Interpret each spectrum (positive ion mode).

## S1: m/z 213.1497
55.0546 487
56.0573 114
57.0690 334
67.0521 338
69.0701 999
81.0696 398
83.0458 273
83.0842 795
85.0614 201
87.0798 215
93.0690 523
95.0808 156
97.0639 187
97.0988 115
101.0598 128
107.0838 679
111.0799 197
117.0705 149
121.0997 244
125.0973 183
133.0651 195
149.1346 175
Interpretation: Fragment formulas: 93.0690 C7H9+, 69.0701 C5H9+, 55.0546 C4H7+. Likely Dodecanedioic acid, O=C(O)CCCCCCCCCCC(=O)O or a close isomer (C12H22O4, [M+H-H2O]+). Elutes at 13.5 min.
Ranked candidates for C12H22O4 [M+H-H2O]+: Dodecanedioic acid, O=C(O)CCCCCCCCCCC(=O)O: 70% | none of these: 30%

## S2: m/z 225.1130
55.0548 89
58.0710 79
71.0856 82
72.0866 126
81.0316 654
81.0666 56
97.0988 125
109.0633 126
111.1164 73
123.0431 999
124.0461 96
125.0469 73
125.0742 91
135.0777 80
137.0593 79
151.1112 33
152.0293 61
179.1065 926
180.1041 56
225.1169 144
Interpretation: Tentative composition C12H17O4+. The call may need more than this one scan. Elutes at 13.6 min.

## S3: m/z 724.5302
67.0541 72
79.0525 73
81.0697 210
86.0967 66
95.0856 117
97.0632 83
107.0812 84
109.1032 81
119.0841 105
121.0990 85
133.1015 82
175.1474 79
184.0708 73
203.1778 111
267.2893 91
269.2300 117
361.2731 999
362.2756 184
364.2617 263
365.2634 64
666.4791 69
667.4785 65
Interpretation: Peaks explained: 361.2731 C23H37O3+, 175.1474 C13H19+, 133.1015 C10H13+, 95.0856 C7H11+, 81.0697 C6H9+, 67.0541 C5H7+. C41H75NO7P+; most likely C41H74NO7P as [M+H]+. No structure assigned. Class: Glycerophospholipids. Elutes at 20.6 min.

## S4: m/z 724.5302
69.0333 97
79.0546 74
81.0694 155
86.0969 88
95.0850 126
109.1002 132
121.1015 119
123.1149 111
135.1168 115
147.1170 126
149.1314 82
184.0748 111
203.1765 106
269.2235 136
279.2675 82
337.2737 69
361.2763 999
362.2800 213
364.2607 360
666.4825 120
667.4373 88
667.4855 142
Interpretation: Assigned ions: 666.4825 C38H69NO6P+, 147.1170 C11H15+, 121.1015 C9H13+, 109.1002 C8H13+, 95.0850 C7H11+, 81.0694 C6H9+. C41H75NO7P+; most likely C41H74NO7P as [M+H]+. No structure assigned. Class: Glycerophospholipids. Elutes at 19.4 min.

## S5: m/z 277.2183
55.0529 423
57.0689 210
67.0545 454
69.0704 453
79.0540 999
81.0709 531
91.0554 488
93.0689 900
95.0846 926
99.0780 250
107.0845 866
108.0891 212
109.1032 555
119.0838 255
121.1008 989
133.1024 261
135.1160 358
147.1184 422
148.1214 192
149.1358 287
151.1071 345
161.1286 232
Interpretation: The ion is C18H29O2+. This scan alone may not settle the call. Elutes at 14.7 min.

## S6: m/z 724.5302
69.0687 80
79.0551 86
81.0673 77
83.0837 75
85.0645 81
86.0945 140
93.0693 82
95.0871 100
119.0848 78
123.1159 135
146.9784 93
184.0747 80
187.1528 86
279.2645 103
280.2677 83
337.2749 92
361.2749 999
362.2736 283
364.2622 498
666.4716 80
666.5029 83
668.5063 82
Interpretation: Peaks explained: 361.2749 C23H37O3+, 337.2749 C21H37O3+, 123.1159 C9H15+, 93.0693 C7H9+, 85.0645 C5H9O+, 79.0551 C6H7+. C41H75NO7P+; most likely C41H74NO7P as [M+H]+. No structure assigned. Class: Glycerophospholipids. Elutes at 20.2 min.

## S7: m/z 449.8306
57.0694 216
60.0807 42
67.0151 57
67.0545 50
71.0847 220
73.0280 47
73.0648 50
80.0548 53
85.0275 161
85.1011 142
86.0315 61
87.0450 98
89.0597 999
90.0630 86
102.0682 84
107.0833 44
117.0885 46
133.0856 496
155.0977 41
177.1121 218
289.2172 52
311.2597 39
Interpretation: Fragments with one fitting formula: 89.0597 C4H9O2+, 85.1011 C6H13+, 85.0275 C4H5O2+, 71.0847 C5H11+, 57.0694 C4H9+. Often a marker: 89.0597 (polyethylene glycol unit), 85.0275 (the acylcarnitine marker); isomers are possible. Elutes at 15.0 min.

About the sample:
Organism: Homo sapiens
Instrument: 6545 Q-TOF LC/MS
Material: lung cancer cell lysate
Strain: A549
Project: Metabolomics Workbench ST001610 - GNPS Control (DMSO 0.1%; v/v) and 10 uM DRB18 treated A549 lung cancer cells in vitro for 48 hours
